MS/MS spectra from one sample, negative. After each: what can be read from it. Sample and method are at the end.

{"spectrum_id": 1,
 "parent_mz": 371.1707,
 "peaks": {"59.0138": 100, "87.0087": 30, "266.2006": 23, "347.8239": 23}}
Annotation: Assigned ions: 87.0087 C3H3O3-, 59.0138 C2H3O2-. Ion formula probably C18H27O8-. The spectrum may be mixed. Observed at 722 s. Energy setting: 30.

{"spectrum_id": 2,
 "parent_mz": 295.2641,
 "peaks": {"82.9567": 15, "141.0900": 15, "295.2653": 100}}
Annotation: Composition C19H35O2-; not identified further. A better scan would help confirm this. The spectrum may be mixed. Observed at 722 s. Energy setting: 30.

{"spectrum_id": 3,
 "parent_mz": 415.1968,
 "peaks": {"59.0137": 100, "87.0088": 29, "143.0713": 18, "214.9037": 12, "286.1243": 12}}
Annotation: Peaks explained: 87.0088 C3H3O3-, 59.0137 C2H3O2-. Ion formula probably C20H31O9-. The spectrum may be mixed. Observed at 722 s. Energy setting: 30.

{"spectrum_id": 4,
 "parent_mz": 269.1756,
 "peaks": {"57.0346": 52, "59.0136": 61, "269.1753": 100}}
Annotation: Peaks explained: 59.0136 C2H3O2-, 57.0346 C3H5O-. Likely formula C15H26O4 ([M-H]-, ion C15H25O4-). The spectrum may be mixed. Observed at 722 s. Energy setting: 30.

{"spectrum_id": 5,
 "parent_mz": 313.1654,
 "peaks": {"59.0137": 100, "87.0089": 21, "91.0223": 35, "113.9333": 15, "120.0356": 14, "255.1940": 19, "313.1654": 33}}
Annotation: Ion formula probably C16H25O6-. A better scan would help confirm this. The spectrum may be mixed. Observed at 722 s. Energy setting: 30.

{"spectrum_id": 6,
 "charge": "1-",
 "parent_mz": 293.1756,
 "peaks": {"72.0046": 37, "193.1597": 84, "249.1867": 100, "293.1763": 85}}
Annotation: Losses from the precursor: CO2 to 249.1867. Assigned ions: 249.1867 C16H25O2-, 193.1597 C13H21O-. Likely formula C17H26O4 ([M-H]-, ion C17H25O4-). Observed at 720 s. Energy setting: 30.
Candidates for C17H26O4 [M-H]-, with the chance of each: CC(C(=O)O)C(=O)OC1(C(C)C)C2CC3CC(C2)CC1C3: 0.17; CC(C(=O)O)C(=O)OC(C)(C)C1CC2CC1C1CCCC21: 0.03; something else: 0.80

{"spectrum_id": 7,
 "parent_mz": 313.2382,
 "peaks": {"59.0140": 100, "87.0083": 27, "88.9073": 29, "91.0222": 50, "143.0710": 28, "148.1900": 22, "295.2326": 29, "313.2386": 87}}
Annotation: Composition C18H33O4-; not identified further. A better scan would help confirm this. The spectrum may be mixed. Observed at 720 s. Energy setting: 30.

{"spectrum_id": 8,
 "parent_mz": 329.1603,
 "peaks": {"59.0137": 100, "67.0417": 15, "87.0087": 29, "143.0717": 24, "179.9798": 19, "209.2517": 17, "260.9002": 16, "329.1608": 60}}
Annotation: Ion formula probably C16H25O7-. A better scan would help confirm this. Observed at 720 s. Energy setting: 30.

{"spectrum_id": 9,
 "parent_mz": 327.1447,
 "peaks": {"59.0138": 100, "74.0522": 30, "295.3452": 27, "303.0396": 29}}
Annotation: Ion formula probably C16H23O7-. A better scan would help confirm this. The spectrum may be mixed. Observed at 720 s. Energy setting: 30.

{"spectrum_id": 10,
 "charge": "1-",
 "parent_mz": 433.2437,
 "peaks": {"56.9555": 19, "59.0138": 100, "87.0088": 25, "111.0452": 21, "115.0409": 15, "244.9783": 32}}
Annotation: Ion formula probably C21H37O9-. A better scan would help confirm this. The spectrum may be mixed. Observed at 722 s. Energy setting: 30.

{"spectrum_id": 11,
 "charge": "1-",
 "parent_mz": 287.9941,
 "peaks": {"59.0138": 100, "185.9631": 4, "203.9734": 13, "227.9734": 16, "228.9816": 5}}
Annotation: Losses from the precursor: C2H4O2 to 227.9734. Formula candidates: C8H8N3O5P2-, score 0.67; C6H11NO8PS-, score 0.20. If right, neutral C8H9N3O5P2, [M-H]-. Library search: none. Observed at 720 s. Energy setting: 30.

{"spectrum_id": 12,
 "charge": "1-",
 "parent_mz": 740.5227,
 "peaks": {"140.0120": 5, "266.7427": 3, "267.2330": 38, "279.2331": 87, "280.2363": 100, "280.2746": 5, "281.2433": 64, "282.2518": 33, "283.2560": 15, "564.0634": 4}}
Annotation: Peaks explained: 279.2331 C18H31O2-, 267.2330 C17H31O2-. Composition C41H75NO8P-; not identified further. Some main peaks are unassigned, so the spectrum may be mixed. Observed at 722 s. Energy setting: 30.

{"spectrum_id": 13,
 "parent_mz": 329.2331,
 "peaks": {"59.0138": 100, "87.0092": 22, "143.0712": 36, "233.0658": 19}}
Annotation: Ion formula probably C18H33O5-. The spectrum may be mixed. Observed at 722 s. Energy setting: 30.

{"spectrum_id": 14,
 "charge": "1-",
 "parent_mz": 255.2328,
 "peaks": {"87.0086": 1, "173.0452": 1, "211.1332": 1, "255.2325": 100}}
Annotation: Ion formula probably C16H31O2-. A better scan would help confirm this. Observed at 720 s. Energy setting: 30.

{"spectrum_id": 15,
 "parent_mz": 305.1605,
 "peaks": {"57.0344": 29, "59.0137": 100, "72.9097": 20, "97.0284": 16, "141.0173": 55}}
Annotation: Ion formula probably C14H25O7-. A better scan would help confirm this. Observed at 719 s. Energy setting: 30.

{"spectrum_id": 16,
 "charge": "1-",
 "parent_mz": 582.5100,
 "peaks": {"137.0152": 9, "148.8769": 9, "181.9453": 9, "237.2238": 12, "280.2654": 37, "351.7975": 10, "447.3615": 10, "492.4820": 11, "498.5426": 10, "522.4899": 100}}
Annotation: Losses from the precursor: C2H4O2 to 522.4899. Probably Cer 33:1;O2, C33H65NO3, as [M+CH3COO]-. A better scan would help confirm this. Observed at 722 s. Energy setting: 30.

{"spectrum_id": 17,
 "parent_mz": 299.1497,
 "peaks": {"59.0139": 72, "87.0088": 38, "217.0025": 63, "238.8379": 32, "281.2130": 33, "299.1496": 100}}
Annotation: Ion formula probably C15H23O6-. A better scan would help confirm this. The spectrum may be mixed. Observed at 721 s. Energy setting: 30.

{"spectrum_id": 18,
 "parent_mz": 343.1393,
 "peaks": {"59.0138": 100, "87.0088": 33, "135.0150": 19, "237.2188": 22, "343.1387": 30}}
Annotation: Composition C16H23O8-; not identified further. A better scan would help confirm this. The spectrum may be mixed. Observed at 721 s. Energy setting: 30.

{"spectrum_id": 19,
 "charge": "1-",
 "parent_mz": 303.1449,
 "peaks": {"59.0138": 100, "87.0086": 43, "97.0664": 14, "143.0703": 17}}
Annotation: Assigned ions: 87.0086 C3H3O3-, 59.0138 C2H3O2-. Ion formula probably C14H23O7-. The spectrum may be mixed. Observed at 719 s. Energy setting: 30.

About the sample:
Species: Caenorhabditis elegans
Instrument: Thermo Orbitrap ID-X Tribrid
Preparation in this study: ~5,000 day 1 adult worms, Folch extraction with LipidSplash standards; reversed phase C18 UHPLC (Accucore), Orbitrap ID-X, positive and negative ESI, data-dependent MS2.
Material: whole worms (day 1 adults)
Time: day 1 adult
Medium: NGM plates with OP50, 51 mM NaCl
Method: negative mode lipidomics, C18
Genotype: osm-8(dr170) mutant
Study: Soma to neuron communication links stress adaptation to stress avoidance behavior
